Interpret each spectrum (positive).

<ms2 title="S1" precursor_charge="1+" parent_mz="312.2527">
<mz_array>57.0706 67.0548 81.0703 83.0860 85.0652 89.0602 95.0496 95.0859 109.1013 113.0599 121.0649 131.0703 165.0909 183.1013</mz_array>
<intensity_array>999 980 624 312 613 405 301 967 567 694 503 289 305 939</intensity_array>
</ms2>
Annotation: C18H34NO3+; most likely C18H30O3 as [M+NH4]+. No structure assigned. Retention 5.5 min.
Assigned peaks: m/z 57.0706 C4H9+ | m/z 67.0548 C5H7+ | m/z 81.0703 C6H9+ | m/z 83.0860 C6H11+ | m/z 85.0652 C5H9O+ | m/z 95.0496 C6H7O+ | m/z 95.0859 C7H11+ | m/z 109.1013 C8H13+ | m/z 113.0599 C6H9O2+ | m/z 121.0649 C8H9O+ | m/z 131.0703 C6H11O3+ | m/z 165.0909 C10H13O2+ | m/z 183.1013 C10H15O3+

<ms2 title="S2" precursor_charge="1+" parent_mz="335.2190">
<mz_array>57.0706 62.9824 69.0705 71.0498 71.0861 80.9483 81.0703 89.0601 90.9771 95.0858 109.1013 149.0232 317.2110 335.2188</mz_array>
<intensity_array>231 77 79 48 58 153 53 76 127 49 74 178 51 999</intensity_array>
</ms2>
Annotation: Tentative composition C18H32NaO4+. Retention 5.5 min.
Assigned peaks: m/z 57.0706 C4H9+ | m/z 69.0705 C5H9+ | m/z 71.0498 C4H7O+ | m/z 71.0861 C5H11+ | m/z 81.0703 C6H9+ | m/z 95.0858 C7H11+ | m/z 109.1013 C8H13+ | m/z 335.2188 C18H32NaO4+ precursor

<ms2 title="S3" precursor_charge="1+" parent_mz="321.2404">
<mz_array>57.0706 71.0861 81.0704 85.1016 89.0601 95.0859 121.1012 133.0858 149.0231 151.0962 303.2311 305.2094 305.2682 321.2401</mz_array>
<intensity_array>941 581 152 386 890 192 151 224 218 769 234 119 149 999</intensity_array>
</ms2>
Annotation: Tentative composition C18H34NaO3+. This spectrum alone may not be enough to confirm it. Retention 5.5 min.
Assigned peaks: m/z 57.0706 C4H9+ | m/z 71.0861 C5H11+ | m/z 81.0704 C6H9+ | m/z 85.1016 C6H13+ | m/z 95.0859 C7H11+ | m/z 121.1012 C9H13+ | m/z 305.2094 C17H30NaO3+ | m/z 321.2401 C18H34NaO3+ precursor

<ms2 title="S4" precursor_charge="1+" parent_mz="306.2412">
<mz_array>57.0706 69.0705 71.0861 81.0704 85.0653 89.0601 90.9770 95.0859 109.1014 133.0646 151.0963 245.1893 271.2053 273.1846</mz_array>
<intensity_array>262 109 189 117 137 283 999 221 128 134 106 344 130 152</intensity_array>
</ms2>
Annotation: Precursor loses H2O + NH3 to 271.2053. Fragments with one fitting formula: 133.0646 C9H9O+, 109.1014 C8H13+, 95.0859 C7H11+, 89.0601 C4H9O2+, 85.0653 C5H9O+, 81.0704 C6H9+, 71.0861 C5H11+, 69.0705 C5H9+. Possible markers: 89.0601 (polyethylene glycol unit). Retention 5.5 min.

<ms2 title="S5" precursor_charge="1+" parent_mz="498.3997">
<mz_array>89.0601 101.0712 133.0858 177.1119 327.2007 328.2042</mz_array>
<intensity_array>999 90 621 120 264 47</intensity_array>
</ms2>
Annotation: Tentatively CCCCCCCCCCCOCCOCCOCCOCCOCCOCCOCCO or a related isomer (C25H52O8, [M+NH4]+). Likely class: Organooxygen compounds. Retention 5.5 min.
Candidates for C25H52O8 [M+NH4]+, with the chance of each: CCCCCCCCCCCOCCOCCOCCOCCOCCOCCOCCO (0.53) | not listed (0.47)
Assigned peaks: m/z 89.0601 C4H9O2+ | m/z 133.0858 C6H13O3+ | m/z 177.1119 C8H17O4+

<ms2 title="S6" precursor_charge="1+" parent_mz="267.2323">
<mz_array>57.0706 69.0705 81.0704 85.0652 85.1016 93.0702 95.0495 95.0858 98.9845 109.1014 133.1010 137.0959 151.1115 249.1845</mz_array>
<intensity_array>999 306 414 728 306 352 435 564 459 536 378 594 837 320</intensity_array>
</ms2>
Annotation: Fragments with one fitting formula: 151.1115 C10H15O+, 137.0959 C9H13O+, 109.1014 C8H13+, 95.0858 C7H11+, 95.0495 C6H7O+, 93.0702 C7H9+, 85.1016 C6H13+, 85.0652 C5H9O+, 81.0704 C6H9+, 69.0705 C5H9+. Retention 5.5 min.

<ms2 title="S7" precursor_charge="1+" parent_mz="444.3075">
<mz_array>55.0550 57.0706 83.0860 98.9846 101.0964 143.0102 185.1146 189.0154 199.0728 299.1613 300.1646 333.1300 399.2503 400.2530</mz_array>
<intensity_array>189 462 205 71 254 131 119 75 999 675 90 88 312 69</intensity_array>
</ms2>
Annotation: C20H47NO7P+; most likely C20H43O7P as [M+NH4]+. No structure assigned. Retention 5.6 min.
Assigned peaks: m/z 55.0550 C4H7+ | m/z 57.0706 C4H9+ | m/z 83.0860 C6H11+ | m/z 98.9846 H4O4P+ | m/z 101.0964 C6H13O+ | m/z 143.0102 C2H8O5P+ | m/z 189.0154 C3H10O7P+ | m/z 199.0728 C6H16O5P+ | m/z 299.1613 C12H28O6P+ | m/z 399.2503 C18H40O7P+

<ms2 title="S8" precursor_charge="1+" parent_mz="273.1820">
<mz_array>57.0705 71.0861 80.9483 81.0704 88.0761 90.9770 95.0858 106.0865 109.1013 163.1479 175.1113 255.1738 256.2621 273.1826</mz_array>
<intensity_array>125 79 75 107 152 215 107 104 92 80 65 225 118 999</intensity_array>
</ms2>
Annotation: Fragments with one fitting formula: 163.1479 C12H19+, 109.1013 C8H13+, 106.0865 C4H12NO2+, 95.0858 C7H11+, 88.0761 C4H10NO+, 81.0704 C6H9+, 71.0861 C5H11+. Retention 5.6 min.

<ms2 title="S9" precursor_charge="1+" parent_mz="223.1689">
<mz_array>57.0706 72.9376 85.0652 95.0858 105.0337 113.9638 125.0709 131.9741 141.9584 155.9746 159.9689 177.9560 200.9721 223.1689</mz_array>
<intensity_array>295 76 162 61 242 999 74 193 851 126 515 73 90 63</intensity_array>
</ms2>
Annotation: C14H23O2+; most likely C14H22O2 as [M+H]+. No structure assigned. Much of the strong signal is not assigned to this ion. Retention 5.6 min.

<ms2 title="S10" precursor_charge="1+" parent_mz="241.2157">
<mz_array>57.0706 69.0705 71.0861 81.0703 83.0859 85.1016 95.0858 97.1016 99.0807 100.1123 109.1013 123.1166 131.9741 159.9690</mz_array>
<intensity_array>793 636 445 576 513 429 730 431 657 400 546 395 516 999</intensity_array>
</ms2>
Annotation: Fragments with one fitting formula: 123.1166 C9H15+, 109.1013 C8H13+, 99.0807 C6H11O+, 97.1016 C7H13+, 95.0858 C7H11+, 85.1016 C6H13+, 83.0859 C6H11+, 81.0703 C6H9+, 71.0861 C5H11+, 69.0705 C5H9+. Retention 5.6 min.

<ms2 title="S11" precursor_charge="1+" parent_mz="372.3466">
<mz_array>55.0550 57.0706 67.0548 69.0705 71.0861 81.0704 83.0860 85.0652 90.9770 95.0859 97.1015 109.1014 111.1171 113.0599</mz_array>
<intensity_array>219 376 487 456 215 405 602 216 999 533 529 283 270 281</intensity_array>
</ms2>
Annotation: Composition C22H46NO3+; not identified further. Retention 5.6 min.
Assigned peaks: m/z 55.0550 C4H7+ | m/z 57.0706 C4H9+ | m/z 67.0548 C5H7+ | m/z 69.0705 C5H9+ | m/z 71.0861 C5H11+ | m/z 81.0704 C6H9+ | m/z 83.0860 C6H11+ | m/z 85.0652 C5H9O+ | m/z 95.0859 C7H11+ | m/z 97.1015 C7H13+ | m/z 109.1014 C8H13+ | m/z 111.1171 C8H15+ | m/z 113.0599 C6H9O2+

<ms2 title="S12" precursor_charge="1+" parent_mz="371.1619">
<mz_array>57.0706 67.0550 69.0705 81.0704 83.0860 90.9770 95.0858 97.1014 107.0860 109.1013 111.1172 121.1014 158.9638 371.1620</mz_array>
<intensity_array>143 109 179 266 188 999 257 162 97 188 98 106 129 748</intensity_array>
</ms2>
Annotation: Fragments with one fitting formula: 121.1014 C9H13+, 111.1172 C8H15+, 109.1013 C8H13+, 107.0860 C8H11+, 97.1014 C7H13+, 95.0858 C7H11+, 83.0860 C6H11+, 81.0704 C6H9+, 69.0705 C5H9+. Retention 5.6 min.

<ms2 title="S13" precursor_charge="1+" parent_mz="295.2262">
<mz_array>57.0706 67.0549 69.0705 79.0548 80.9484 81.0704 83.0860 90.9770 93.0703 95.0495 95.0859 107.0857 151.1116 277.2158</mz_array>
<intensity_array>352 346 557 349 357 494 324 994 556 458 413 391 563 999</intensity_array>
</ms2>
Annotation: C18H31O3+; most likely C18H30O3 as [M+H]+. No structure assigned. Retention 5.6 min.
Assigned peaks: m/z 57.0706 C4H9+ | m/z 67.0549 C5H7+ | m/z 69.0705 C5H9+ | m/z 79.0548 C6H7+ | m/z 81.0704 C6H9+ | m/z 83.0860 C6H11+ | m/z 93.0703 C7H9+ | m/z 95.0495 C6H7O+ | m/z 95.0859 C7H11+ | m/z 107.0857 C8H11+ | m/z 151.1116 C10H15O+ | m/z 277.2158 C18H29O2+

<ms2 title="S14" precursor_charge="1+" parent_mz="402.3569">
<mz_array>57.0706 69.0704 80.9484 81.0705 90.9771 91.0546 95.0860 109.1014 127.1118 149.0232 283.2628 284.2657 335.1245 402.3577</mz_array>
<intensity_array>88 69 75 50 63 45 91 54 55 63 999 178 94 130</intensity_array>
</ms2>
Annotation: Tentative composition C23H48NO4+. Retention 5.7 min.
Candidates for C23H48NO4 [M]+, with the chance of each: 2-hexadecanoyloxyethyl-bis(2-hydroxyethyl)-methylazanium, CCCCCCCCCCCCCCCC(=O)OCC[N+](C)(CCO)CCO (0.30) | not listed (0.70)
Assigned peaks: m/z 57.0706 C4H9+ | m/z 69.0704 C5H9+ | m/z 81.0705 C6H9+ | m/z 91.0546 C7H7+ | m/z 95.0860 C7H11+ | m/z 109.1014 C8H13+ | m/z 127.1118 C8H15O+ | m/z 283.2628 C18H35O2+ | m/z 402.3577 C23H48NO4+ precursor

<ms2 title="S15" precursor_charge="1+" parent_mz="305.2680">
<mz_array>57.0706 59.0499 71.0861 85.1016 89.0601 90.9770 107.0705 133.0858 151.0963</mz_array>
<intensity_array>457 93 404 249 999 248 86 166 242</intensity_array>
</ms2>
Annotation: Tentatively 2-[2-(2-undecoxyethoxy)ethoxy]ethanol, CCCCCCCCCCCOCCOCCOCCO or a related isomer (C17H36O4, [M+H]+). Likely class: Organooxygen compounds. Retention 5.7 min.
Candidates for C17H36O4 [M+H]+, with the chance of each: 2-[2-(2-undecoxyethoxy)ethoxy]ethanol, CCCCCCCCCCCOCCOCCOCCO (0.70) | 2-[2-[2-(2-methyldecoxy)ethoxy]ethoxy]ethanol, CCCCCCCCC(C)COCCOCCOCCO (0.04) | not listed (0.26)
Assigned peaks: m/z 57.0706 C4H9+ | m/z 59.0499 C3H7O+ | m/z 71.0861 C5H11+ | m/z 85.1016 C6H13+ | m/z 107.0705 C4H11O3+ | m/z 151.0963 C6H15O4+

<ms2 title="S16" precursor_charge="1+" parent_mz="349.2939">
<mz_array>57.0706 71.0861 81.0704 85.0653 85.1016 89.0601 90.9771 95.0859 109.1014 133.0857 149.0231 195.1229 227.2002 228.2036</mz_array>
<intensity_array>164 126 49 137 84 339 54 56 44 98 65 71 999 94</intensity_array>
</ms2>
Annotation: Tentative composition C19H41O5+. Much of the strong signal is not assigned to this ion. Retention 5.7 min.

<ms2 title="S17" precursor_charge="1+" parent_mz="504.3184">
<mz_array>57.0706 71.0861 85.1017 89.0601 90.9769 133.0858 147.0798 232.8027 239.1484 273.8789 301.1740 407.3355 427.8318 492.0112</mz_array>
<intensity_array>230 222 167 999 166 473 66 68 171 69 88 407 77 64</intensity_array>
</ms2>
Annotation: Tentatively C12-alkyl-5-ethoxy-sulfate, CCCCCCCCCCCCOCCOCCOCCOCCOCCOS(=O)(=O)O or a related isomer (C22H46O9S, [M+NH4]+). A better scan would help confirm this. Retention 5.7 min.
Candidates for C22H46O9S [M+NH4]+, with the chance of each: C12-alkyl-5-ethoxy-sulfate, CCCCCCCCCCCCOCCOCCOCCOCCOCCOS(=O)(=O)O (0.60) | not listed (0.40)
Assigned peaks: m/z 57.0706 C4H9+ | m/z 71.0861 C5H11+ | m/z 85.1017 C6H13+ | m/z 89.0601 C4H9O2+ | m/z 133.0858 C6H13O3+ | m/z 147.0798 C10H11O+ | m/z 239.1484 C10H23O6+

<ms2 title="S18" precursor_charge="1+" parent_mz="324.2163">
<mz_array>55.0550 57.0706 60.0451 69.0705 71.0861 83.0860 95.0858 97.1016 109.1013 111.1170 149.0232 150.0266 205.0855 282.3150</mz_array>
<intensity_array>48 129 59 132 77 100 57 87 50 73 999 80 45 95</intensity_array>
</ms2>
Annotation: C18H30NO4+; most likely C18H26O4 as [M+NH4]+. No structure assigned. Likely class: Benzene and substituted derivatives. A better scan would help confirm this. Retention 5.7 min.
Candidates for C18H26O4 [M+NH4]+, with the chance of each: Dipentyl phthalate, CCCCCOC(=O)c1ccccc1C(=O)OCCCCC (0.13) | Monoisodecyl phthalate, CC(C)CCCCCCCOC(=O)c1ccccc1C(=O)O (0.03) | not listed (0.84)
Assigned peaks: m/z 55.0550 C4H7+ | m/z 57.0706 C4H9+ | m/z 69.0705 C5H9+ | m/z 71.0861 C5H11+ | m/z 83.0860 C6H11+ | m/z 95.0858 C7H11+ | m/z 97.1016 C7H13+ | m/z 109.1013 C8H13+ | m/z 111.1170 C8H15+ | m/z 149.0232 C8H5O3+

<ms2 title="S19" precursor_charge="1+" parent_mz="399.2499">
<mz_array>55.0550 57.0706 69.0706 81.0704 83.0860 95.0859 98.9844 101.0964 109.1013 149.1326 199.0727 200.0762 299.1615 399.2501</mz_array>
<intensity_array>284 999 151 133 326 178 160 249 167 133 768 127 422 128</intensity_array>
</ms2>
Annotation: Tentatively Tri(butoxyethyl)phosphate, CCCCOCCOP(=O)(OCCOCCCC)OCCOCCCC (C18H39O7P, [M+H]+). Retention 5.7 min.
Candidates for C18H39O7P [M+H]+, with the chance of each: Tri(butoxyethyl)phosphate, CCCCOCCOP(=O)(OCCOCCCC)OCCOCCCC (0.67) | tris[2-(2-methylpropoxy)ethyl] phosphate, CC(C)COCCOP(=O)(OCCOCC(C)C)OCCOCC(C)C (0.03) | tris(2-butan-2-yloxyethyl) phosphate, CCC(C)OCCOP(=O)(OCCOC(C)CC)OCCOC(C)CC (0.03) | not listed (0.27)
Assigned peaks: m/z 55.0550 C4H7+ | m/z 57.0706 C4H9+ | m/z 69.0706 C5H9+ | m/z 81.0704 C6H9+ | m/z 83.0860 C6H11+ | m/z 95.0859 C7H11+ | m/z 98.9844 H4O4P+ | m/z 101.0964 C6H13O+ | m/z 109.1013 C8H13+ | m/z 149.1326 C11H17+ | m/z 199.0727 C6H16O5P+ | m/z 299.1615 C12H28O6P+ | m/z 399.2501 C18H40O7P+ precursor

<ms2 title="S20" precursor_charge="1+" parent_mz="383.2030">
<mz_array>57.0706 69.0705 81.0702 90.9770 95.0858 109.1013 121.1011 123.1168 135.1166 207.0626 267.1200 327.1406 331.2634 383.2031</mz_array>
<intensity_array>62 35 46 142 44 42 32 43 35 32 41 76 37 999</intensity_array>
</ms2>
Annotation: Tentative composition C18H32NaO7+. Retention 5.7 min.
Assigned peaks: m/z 57.0706 C4H9+ | m/z 69.0705 C5H9+ | m/z 81.0702 C6H9+ | m/z 95.0858 C7H11+ | m/z 109.1013 C8H13+ | m/z 121.1011 C9H13+ | m/z 123.1168 C9H15+ | m/z 135.1166 C10H15+ | m/z 207.0626 C9H12NaO4+ | m/z 267.1200 C12H20NaO5+ | m/z 383.2031 C18H32NaO7+ precursor

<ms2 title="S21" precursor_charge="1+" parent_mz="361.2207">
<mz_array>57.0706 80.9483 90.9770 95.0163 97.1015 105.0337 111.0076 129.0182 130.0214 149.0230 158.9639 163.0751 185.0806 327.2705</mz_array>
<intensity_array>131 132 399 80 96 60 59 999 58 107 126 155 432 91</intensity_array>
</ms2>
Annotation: Tentatively Tributyl citrate, CCCCOC(=O)CC(O)(CC(=O)OCCCC)C(=O)OCCCC (C18H32O7, [M+H]+). Likely class: Carboxylic acids and derivatives. Retention 5.7 min.
Candidates for C18H32O7 [M+H]+, with the chance of each: Tributyl citrate, CCCCOC(=O)CC(O)(CC(=O)OCCCC)C(=O)OCCCC (0.56) | dibutyl 2-(1-butylperoxyethenyl)-2-hydroxybutanedioate, C=C(OOCCCC)C(O)(CC(=O)OCCCC)C(=O)OCCCC (0.12) | tris(2-methylpropyl) 2-hydroxypropane-1,2,3-tricarboxylate, CC(C)COC(=O)CC(O)(CC(=O)OCC(C)C)C(=O)OCC(C)C (0.04) | CCCCOC(=O)CC(O)(CC(=O)OCC(C)C)C(=O)OCC(C)C (0.04) | not listed (0.24)
Assigned peaks: m/z 57.0706 C4H9+ | m/z 97.1015 C7H13+ | m/z 105.0337 C7H5O+ | m/z 111.0076 C5H3O3+ | m/z 129.0182 C5H5O4+ | m/z 149.0230 C8H5O3+ | m/z 163.0751 C10H11O2+ | m/z 185.0806 C9H13O4+

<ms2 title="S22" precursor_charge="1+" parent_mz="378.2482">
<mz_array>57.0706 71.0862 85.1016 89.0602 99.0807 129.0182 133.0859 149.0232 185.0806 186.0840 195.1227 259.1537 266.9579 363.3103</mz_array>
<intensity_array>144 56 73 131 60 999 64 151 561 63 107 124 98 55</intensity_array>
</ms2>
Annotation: Fragments with one fitting formula: 149.0232 C8H5O3+, 133.0859 C6H13O3+, 129.0182 C5H5O4+, 99.0807 C6H11O+, 89.0602 C4H9O2+, 85.1016 C6H13+. Possible markers: 149.0232 (phthalate). Retention 5.7 min.

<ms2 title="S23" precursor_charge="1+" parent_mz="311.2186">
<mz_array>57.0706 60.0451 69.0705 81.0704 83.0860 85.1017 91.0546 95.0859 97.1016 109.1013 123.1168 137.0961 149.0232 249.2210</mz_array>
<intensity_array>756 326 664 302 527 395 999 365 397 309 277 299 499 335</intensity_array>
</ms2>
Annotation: Fragments with one fitting formula: 109.1013 C8H13+, 97.1016 C7H13+, 95.0859 C7H11+, 91.0546 C7H7+, 85.1017 C6H13+, 83.0860 C6H11+, 81.0704 C6H9+, 69.0705 C5H9+. Possible markers: 91.0546 (benzyl or tropylium). Retention 5.8 min.

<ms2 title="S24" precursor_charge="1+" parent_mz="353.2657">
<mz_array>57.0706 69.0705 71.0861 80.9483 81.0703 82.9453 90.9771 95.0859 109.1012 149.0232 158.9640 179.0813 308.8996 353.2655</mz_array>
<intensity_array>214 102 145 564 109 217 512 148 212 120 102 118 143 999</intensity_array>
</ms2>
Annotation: Composition C19H38NaO4+; not identified further. Another ion of the same compound would help confirm this. Retention 5.8 min.

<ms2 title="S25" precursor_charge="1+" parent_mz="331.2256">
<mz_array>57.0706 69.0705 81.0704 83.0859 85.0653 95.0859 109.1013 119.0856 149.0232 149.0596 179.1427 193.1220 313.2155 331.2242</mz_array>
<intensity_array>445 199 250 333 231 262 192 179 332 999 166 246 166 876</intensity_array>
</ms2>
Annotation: Precursor loses H2O to 313.2155. Fragments with one fitting formula: 149.0232 C8H5O3+, 119.0856 C9H11+, 109.1013 C8H13+, 95.0859 C7H11+, 85.0653 C5H9O+, 83.0859 C6H11+, 81.0704 C6H9+. Possible markers: 149.0232 (phthalate). Retention 5.8 min.

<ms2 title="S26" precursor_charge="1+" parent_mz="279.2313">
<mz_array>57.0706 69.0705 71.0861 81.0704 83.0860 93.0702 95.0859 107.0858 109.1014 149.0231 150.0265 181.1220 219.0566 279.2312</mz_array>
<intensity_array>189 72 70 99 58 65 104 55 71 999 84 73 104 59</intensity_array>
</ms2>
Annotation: Composition C18H31O2+; not identified further. Much of the strong signal is not assigned to this ion. Retention 5.8 min.

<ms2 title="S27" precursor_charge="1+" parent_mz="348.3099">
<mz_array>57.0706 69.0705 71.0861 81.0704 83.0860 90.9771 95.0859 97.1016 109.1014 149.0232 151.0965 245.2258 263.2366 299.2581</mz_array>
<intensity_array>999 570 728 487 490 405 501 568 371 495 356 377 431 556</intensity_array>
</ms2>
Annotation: C19H42NO4+; most likely C19H38O4 as [M+NH4]+. No structure assigned. Retention 5.8 min.
Candidates for C19H38O4 [M+NH4]+, with the chance of each: 10-hydroxy-9-methoxyoctadecanoic acid, CCCCCCCCC(O)C(CCCCCCCC(=O)O)OC (0.05) | 9-hydroxy-10-methoxyoctadecanoic acid, CCCCCCCCC(OC)C(O)CCCCCCCC(=O)O (0.05) | not listed (0.90)
Assigned peaks: m/z 57.0706 C4H9+ | m/z 69.0705 C5H9+ | m/z 71.0861 C5H11+ | m/z 81.0704 C6H9+ | m/z 83.0860 C6H11+ | m/z 95.0859 C7H11+ | m/z 97.1016 C7H13+ | m/z 109.1014 C8H13+ | m/z 151.0965 C6H15O4+ | m/z 245.2258 C18H29+ | m/z 263.2366 C18H31O+ | m/z 299.2581 C18H35O3+

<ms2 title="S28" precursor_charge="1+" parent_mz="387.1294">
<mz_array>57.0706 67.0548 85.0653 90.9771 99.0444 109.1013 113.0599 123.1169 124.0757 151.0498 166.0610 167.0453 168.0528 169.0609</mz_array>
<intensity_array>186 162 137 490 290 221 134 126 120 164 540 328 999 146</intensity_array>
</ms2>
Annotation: Tentatively COc1ccc(N=NC(C(C)=O)C(=O)Nc2ccccc2OC)c([N+](=O)[O-])c1 or a related isomer (C18H18N4O6, [M+H]+). A better scan would help confirm this. Retention 5.9 min.
Candidates for C18H18N4O6 [M+H]+, with the chance of each: COc1ccc(N=NC(C(C)=O)C(=O)Nc2ccccc2OC)c([N+](=O)[O-])c1 (0.30) | COc1cc([N+](=O)[O-])ccc1N=NC(C(C)=O)C(=O)Nc1ccccc1OC (0.21) | not listed (0.49)
Assigned peaks: m/z 57.0706 C4H9+ | m/z 67.0548 C5H7+ | m/z 85.0653 C5H9O+ | m/z 99.0444 C5H7O2+ | m/z 109.1013 C8H13+ | m/z 113.0599 C6H9O2+ | m/z 124.0757 C7H10NO+ | m/z 151.0498 C7H7N2O2+ | m/z 166.0610 C7H8N3O2+ | m/z 167.0453 C7H7N2O3+ | m/z 168.0528 C7H8N2O3+• | m/z 169.0609 C7H9N2O3+

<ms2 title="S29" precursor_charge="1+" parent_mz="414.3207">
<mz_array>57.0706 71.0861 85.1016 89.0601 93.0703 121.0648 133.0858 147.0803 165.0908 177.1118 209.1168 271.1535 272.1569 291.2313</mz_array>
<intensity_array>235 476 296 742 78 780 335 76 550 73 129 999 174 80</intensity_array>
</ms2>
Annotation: Tentatively nonoxynol 4, CCCCCCCCCc1ccc(OCCOCCOCCOCCO)cc1 or a related isomer (C23H40O5, [M+NH4]+). Retention 5.9 min.
Candidates for C23H40O5 [M+NH4]+, with the chance of each: CCCCCCC(C)(C)c1ccc(OCCOCCOCCOCCO)cc1 (0.30) | nonoxynol 4, CCCCCCCCCc1ccc(OCCOCCOCCOCCO)cc1 (0.19) | not listed (0.51)
Assigned peaks: m/z 57.0706 C4H9+ | m/z 71.0861 C5H11+ | m/z 85.1016 C6H13+ | m/z 93.0703 C7H9+ | m/z 121.0648 C8H9O+ | m/z 147.0803 C10H11O+ | m/z 165.0908 C10H13O2+ | m/z 209.1168 C12H17O3+ | m/z 271.1535 C14H23O5+

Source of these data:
Instrument: Q Exactive
Study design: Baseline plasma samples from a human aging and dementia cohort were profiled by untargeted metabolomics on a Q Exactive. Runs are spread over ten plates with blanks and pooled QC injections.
Run type: blank
Dataset: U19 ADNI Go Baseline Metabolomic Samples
Keywords: plasma
